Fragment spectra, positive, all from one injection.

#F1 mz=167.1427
69.070,37 <C5H9+ (C6H10O lost)> / 81.070,27 <C6H9+ (C5H10O lost)> / 83.086,34 <C6H11+ (C5H8O lost)>
84.960,100 / 93.070,29 <C7H9+ (C4H10O lost)> / 97.065,16 <C6H9O+ (C5H10 lost)>
107.085,29 <C8H11+ (C3H8O lost)> / 121.101,16 <C9H13+ (C2H6O lost)> / 149.132,65 <C11H17+ (H2O lost)>
167.143,83 <C11H19O+ precursor>
Interpretation: Composition C11H19O+; not identified further. It comes off at 5.4 min.

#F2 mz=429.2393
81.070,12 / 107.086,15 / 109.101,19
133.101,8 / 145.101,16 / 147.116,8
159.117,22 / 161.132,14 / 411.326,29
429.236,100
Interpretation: Small ions: 161.132 C12H17+, 159.117 C12H15+, 147.116 C11H15+, 145.101 C11H13+, 133.101 C10H13+, 109.101 C8H13+, 107.086 C8H11+, 81.070 C6H9+. It comes off at 5.4 min.

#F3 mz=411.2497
81.070,9 <C6H9+> / 95.085,4 <C7H11+> / 109.101,3 <C8H13+>
145.101,7 <C11H13+> / 147.116,3 <C11H15+> / 149.132,6 <C11H17+>
159.117,3 <C12H15+> / 161.132,11 <C12H17+> / 175.147,7 <C13H19+>
411.249,100 <C24H36NaO4+ precursor>
Interpretation: Ion formula probably C24H36NaO4+. It comes off at 5.4 min.

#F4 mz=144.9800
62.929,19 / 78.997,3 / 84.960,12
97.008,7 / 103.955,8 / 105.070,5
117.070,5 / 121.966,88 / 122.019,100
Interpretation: Reads as inorganic or metal-containing ion. It comes off at 5.5 min.

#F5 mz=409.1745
95.085,10 <C7H11+> / 107.085,4 <C8H11+> / 119.086,4 <C9H11+>
121.101,4 <C9H13+> / 145.102,4 <C11H13+> / 157.102,5 <C12H13+>
159.117,5 <C12H15+> / 327.150,3 / 391.301,4
409.174,100 <C21H26N2NaO5+ precursor>
Interpretation: Ion formula probably C21H26N2NaO5+. This ion alone may not settle the call. It comes off at 5.5 min.

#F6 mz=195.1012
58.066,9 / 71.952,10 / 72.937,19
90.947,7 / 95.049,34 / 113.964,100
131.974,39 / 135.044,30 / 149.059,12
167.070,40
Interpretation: C11H15O3+; most likely C11H14O3 as [M+H]+. No structure assigned. Much of the strong signal is not assigned to this ion. It comes off at 5.6 min.

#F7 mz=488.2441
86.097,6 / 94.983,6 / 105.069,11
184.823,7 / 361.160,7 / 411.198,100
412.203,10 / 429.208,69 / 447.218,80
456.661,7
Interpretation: Small ions: 105.069 C8H9+, 86.097 C5H12N+. It comes off at 5.2 min.

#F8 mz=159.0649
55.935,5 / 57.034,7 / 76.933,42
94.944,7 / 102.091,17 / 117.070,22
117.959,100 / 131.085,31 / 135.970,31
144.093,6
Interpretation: Reads as inorganic or metal-containing ion. A better scan would help confirm this. It comes off at 5.5 min.

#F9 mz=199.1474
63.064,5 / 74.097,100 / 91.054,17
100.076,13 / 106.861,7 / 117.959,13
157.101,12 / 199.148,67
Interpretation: Ion formula probably C15H19+. It comes off at 5.5 min.

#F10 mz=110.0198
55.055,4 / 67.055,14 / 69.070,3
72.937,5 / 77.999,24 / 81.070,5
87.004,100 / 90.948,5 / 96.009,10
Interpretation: No confident match or formula. It comes off at 5.2 min.

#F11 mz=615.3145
146.057,9 <C7H9NNaO+> / 202.083,84 / 313.151,100
325.152,44 / 332.910,5 / 413.203,6 <C21H30N2NaO5+>
479.307,6
Interpretation: Likely Urobilinogen, CCC1=C(C)C(Cc2[nH]c(Cc3[nH]c(CC4NC(=O)C(C)=C4CC)c(C)c3CCC(=O)O)c(CCC(=O)O)c2C)NC1=O (C33H44N4O6, [M+Na]+). Class: Tetrapyrroles and derivatives. It comes off at 5.1 min.
Ranked candidates for C33H44N4O6 [M+Na]+: Urobilinogen, CCC1=C(C)C(Cc2[nH]c(Cc3[nH]c(CC4NC(=O)C(C)=C4CC)c(C)c3CCC(=O)O)c(CCC(=O)O)c2C)NC1=O 73%; CCC1=C(C)C(Cc2[nH]c(Cc3[nH]c(CC4NC(=O)C(CC)=C4C)c(C)c3CCC(=O)O)c(CCC(=O)O)c2C)NC1=O 8%; none of these 19%

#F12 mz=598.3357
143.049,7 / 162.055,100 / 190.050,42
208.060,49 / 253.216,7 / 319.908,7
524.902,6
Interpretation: Ranked ion formulas (unconfirmed): C34H48NO8+ (85% of fragment height); C27H53NO11P+ (85% of fragment height). Under C34H48NO8+: fragments: 253.216 C16H29O2+, 208.060 C10H10NO4+, 190.050 C10H8NO3+, 162.055 C9H8NO2+, 143.049 C10H7O+. It comes off at 5.3 min.

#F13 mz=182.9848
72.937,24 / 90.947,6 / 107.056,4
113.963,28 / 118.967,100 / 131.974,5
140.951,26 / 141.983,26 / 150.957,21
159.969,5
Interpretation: Reads as inorganic or metal-containing ion. It comes off at 5.5 min.

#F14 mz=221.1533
107.085,39 <C8H11+> / 119.085,30 <C9H11+> / 138.959,20
156.970,31 / 159.116,25 <C12H15+ (C2H6O2 lost)> / 161.132,100 <C12H17+ (C2H4O2 lost)>
175.148,27 <C13H19+ (CH2O2 lost)> / 185.133,20 <C14H17+ (2 H2O lost)> / 203.143,30 <C14H19O+ (H2O lost)>
221.154,81 <C14H21O2+ precursor>
Interpretation: C14H21O2+; most likely C14H20O2 as [M+H]+. No structure assigned. It comes off at 5.2 min.

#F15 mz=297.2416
67.055,39 <C5H7+> / 81.070,81 <C6H9+> / 93.070,28 <C7H9+>
95.085,79 <C7H11+> / 109.101,56 <C8H13+> / 121.101,35 <C9H13+>
123.117,27 <C9H15+> / 135.116,27 <C10H15+> / 261.221,42 <C18H29O+ (2 H2O lost)>
279.231,100 <C18H31O2+ (H2O lost)>
Interpretation: Tentatively the lipid FA 18:1;O2 (C18H34O4, [M+H-H2O]+). It comes off at 5.1 min.

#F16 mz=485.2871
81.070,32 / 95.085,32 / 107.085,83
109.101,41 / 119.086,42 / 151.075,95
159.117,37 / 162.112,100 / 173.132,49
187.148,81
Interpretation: Small ions: 173.132 C13H17+, 159.117 C12H15+, 119.086 C9H11+, 109.101 C8H13+, 107.085 C8H11+, 95.085 C7H11+, 81.070 C6H9+. It comes off at 5.2 min.

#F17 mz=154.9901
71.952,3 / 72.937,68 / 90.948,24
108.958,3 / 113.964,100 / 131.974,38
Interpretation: Reads as inorganic or metal-containing ion. It comes off at 5.1 min.

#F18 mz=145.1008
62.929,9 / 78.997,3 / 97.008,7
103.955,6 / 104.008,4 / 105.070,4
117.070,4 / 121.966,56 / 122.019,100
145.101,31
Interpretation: Composition C11H13+; not identified further. A better scan would help confirm this. Much of the strong signal is not assigned to this ion. It comes off at 5.1 min.

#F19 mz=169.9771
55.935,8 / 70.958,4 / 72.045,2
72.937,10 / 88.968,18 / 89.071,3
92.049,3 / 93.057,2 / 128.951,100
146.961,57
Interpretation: Reads as inorganic or metal-containing ion. It comes off at 5.6 min.

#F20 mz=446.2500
107.086,12 <C8H11+> / 114.140,5 / 119.085,100 <C9H11+>
135.081,26 <C9H11O+> / 282.904,7 / 316.688,5
333.864,7 / 373.912,7
Interpretation: C25H36NO6+; most likely C25H32O6 as [M+NH4]+. No structure assigned. It comes off at 5.6 min.
Ranked candidates for C25H32O6 [M+NH4]+: Cc1ccc(C2OC(C(O)CO)C3OC(c4ccc(C)c(C)c4)OC(C)C3O2)cc1C 13%; Cc1ccc(C2OC3COC(c4ccc(C(C)C)cc4)OC3C(C(O)CO)O2)cc1C 9%; Cc1ccc(C2OCC3OC(c4ccc(C(C)C)cc4)OC(C(O)CO)C3O2)cc1C 5%; none of these 73%

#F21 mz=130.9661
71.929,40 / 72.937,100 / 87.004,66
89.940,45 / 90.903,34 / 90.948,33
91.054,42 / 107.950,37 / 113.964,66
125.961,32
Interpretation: Reads as inorganic or metal-containing ion. It comes off at 5.5 min.

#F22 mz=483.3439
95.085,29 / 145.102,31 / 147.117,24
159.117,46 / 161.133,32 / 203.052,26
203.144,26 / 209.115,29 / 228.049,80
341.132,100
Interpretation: Ion formula probably C31H47O4+. A better scan would help confirm this. It comes off at 5.5 min.

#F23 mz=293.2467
67.055,74 <C5H7+> / 81.070,100 <C6H9+> / 93.070,24 <C7H9+>
95.085,92 <C7H11+> / 107.085,21 <C8H11+> / 109.101,44 <C8H13+>
121.101,21 <C9H13+> / 123.117,24 <C9H15+> / 151.111,25 <C10H15O+>
293.247,31 <C19H33O2+ precursor>
Interpretation: Tentatively the lipid FA 18:3 methyl ester (C19H32O2, [M+H]+). It comes off at 5.3 min.

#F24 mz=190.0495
105.070,4 / 107.085,4 / 119.085,11
133.101,19 / 147.117,4 / 149.024,5 <C8H5O3+ (C2H3N lost)>
161.132,5 / 162.055,100 <C9H8NO2+ (CO lost)> / 171.116,6
174.103,4
Interpretation: Tentatively Kynurenic acid, O=C(O)c1cc(=O)c2ccccc2[nH]1 (C10H7NO3, [M+H]+). It comes off at 5.6 min.
Ranked candidates for C10H7NO3 [M+H]+: Kynurenic acid, O=C(O)c1cc(=O)c2ccccc2[nH]1 56%; none of these 44%

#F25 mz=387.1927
57.070,8 <C4H9+> / 71.049,9 <C4H7O+> / 83.049,16 <C5H7O+>
115.087,10 <C5H11N2O+> / 175.015,71 / 231.078,12
275.068,15 / 331.130,100 <C17H19N2O5+ (C4H8 lost)> / 332.134,8
387.192,9 <C21H27N2O5+ precursor>
Interpretation: Ion formula probably C21H27N2O5+. It comes off at 5.5 min.

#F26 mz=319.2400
81.070,12 <C6H9+> / 93.070,4 <C7H9+> / 95.086,12 <C7H11+>
107.086,4 <C8H11+> / 119.086,5 <C9H11+> / 209.133,7 <C16H17+>
223.149,13 / 263.178,7 <C20H23+ (C4H8 lost)> / 284.164,4
319.242,100 <C24H31+ precursor>
Interpretation: Ion formula probably C24H31+. This ion alone may not settle the call. It comes off at 5.1 min.

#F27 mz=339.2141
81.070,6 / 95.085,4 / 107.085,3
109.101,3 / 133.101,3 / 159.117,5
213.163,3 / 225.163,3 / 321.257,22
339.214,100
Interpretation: Small ions: 159.117 C12H15+, 133.101 C10H13+, 109.101 C8H13+, 107.085 C8H11+, 95.085 C7H11+, 81.070 C6H9+. It comes off at 5.2 min.

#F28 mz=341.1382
81.070,7 <C6H9+> / 93.070,5 <C7H9+> / 95.085,10 <C7H11+>
165.018,100 <C8H5O4+> / 183.029,72 <C8H7O5+> / 285.076,58 <C16H13O5+ (C4H8 lost)>
322.261,68 / 323.266,11 / 341.138,34 <C20H21O5+ precursor>
Interpretation: [M+H]+ of C20H20O5; probably 8-Prenylnaringenin, CC(C)=CCc1c(O)cc(O)c2c1OC(c1ccc(O)cc1)CC2=O or a near isomer. Class: Flavonoids. It comes off at 5.3 min.
Ranked candidates: 8-Prenylnaringenin, CC(C)=CCc1c(O)cc(O)c2c1OC(c1ccc(O)cc1)CC2=O as [M+H]+ 36%; 6-Prenylnaringenin, CC(C)=CCc1c(O)cc2c(c1O)C(=O)CC(c1ccc(O)cc1)O2 as [M+H]+ 34%; Desmethylxanthohumol, CC(C)=CCc1c(O)cc(O)c(C(=O)C=Cc2ccc(O)cc2)c1O as [M+H]+ 12%; CC(C)(O)CCc1c(O)cc(O)c2c1OC(c1ccc(O)cc1)CC2=O as [M+H-H2O]+ 3%; CC(C)=CCc1c(O)cc2c(c1O)C(=O)CC(c1cccc(O)c1)O2 as [M+H]+ 3%; none of these 12%

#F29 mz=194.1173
58.066,19 <C3H8N+> / 71.952,8 / 111.968,9
112.978,6 / 129.979,3 / 130.966,2
135.044,65 <C8H7O2+ (C3H9N lost)> / 135.116,2 / 147.117,2
194.117,100 <C11H16NO2+ precursor>
Interpretation: [M]+ of C11H16NO2; a weak lead is (4-carboxyphenyl)methyl-trimethylazanium, C[N+](C)(C)Cc1ccc(C(=O)O)cc1 or something close to it. It comes off at 5.1 min.
Ranked candidates for C11H16NO2 [M]+: (4-carboxyphenyl)methyl-trimethylazanium, C[N+](C)(C)Cc1ccc(C(=O)O)cc1 49%; (3-carboxyphenyl)methyl-trimethylazanium, C[N+](C)(C)Cc1cccc(C(=O)O)c1 6%; none of these 45%

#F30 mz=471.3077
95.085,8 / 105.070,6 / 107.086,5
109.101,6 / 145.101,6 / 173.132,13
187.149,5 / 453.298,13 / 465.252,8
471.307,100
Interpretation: Losses from the precursor: H2O to 453.298. Ranked ion formulas (unconfirmed): C29H43O5+ (77% of fragment height). Under C29H43O5+: assigned ions: 453.298 C29H41O4+, 187.149 C14H19+, 173.132 C13H17+, 145.101 C11H13+, 109.101 C8H13+, 107.086 C8H11+, 105.070 C8H9+, 95.085 C7H11+. It comes off at 5.1 min.

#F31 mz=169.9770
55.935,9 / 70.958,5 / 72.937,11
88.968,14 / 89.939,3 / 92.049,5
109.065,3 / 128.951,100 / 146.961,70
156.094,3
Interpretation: Reads as inorganic or metal-containing ion. It comes off at 5.0 min.

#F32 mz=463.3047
99.045,7 <C5H7O2+> / 107.085,5 <C8H11+> / 145.101,11 <C11H13+>
147.117,10 <C11H15+> / 159.117,13 <C12H15+> / 173.133,6 <C13H17+>
253.195,56 <C19H25+> / 271.205,100 <C19H27O+> / 272.210,9
289.216,36 <C19H29O2+>
Interpretation: C27H43O6+; most likely C27H42O6 as [M+H]+. No structure assigned. It comes off at 5.2 min.

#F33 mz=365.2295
109.932,4 / 151.038,3 <C8H7O3+> / 159.117,3 <C12H15+>
213.798,3 / 299.142,3 / 301.132,3
309.190,3 / 347.183,4 / 347.219,30 <C19H32NaO4+ (H2O lost)>
365.228,100 <C19H34NaO5+ precursor>
Interpretation: Ion formula probably C19H34NaO5+. It comes off at 5.5 min.

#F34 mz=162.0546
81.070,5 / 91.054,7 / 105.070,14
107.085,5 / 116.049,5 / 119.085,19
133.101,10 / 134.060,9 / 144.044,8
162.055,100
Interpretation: C9H8NO2+; most likely C9H7NO2 as [M+H]+. No structure assigned. It comes off at 5.2 min.

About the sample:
Sample origin: Mus musculus
Acquired on: Q Exactive
Sample: sleep: sleep deprivation; strain: C57BL/6N; method: C18 reverse phase, positive mode, Q Exactive; latitude and longitude as deposited: 42.06 N, 87.67 W; extract: methanol-water (1:1); time: post stress; treatment: BBS (control); material: stool
Dataset: ONR Primary - Stool
Accession: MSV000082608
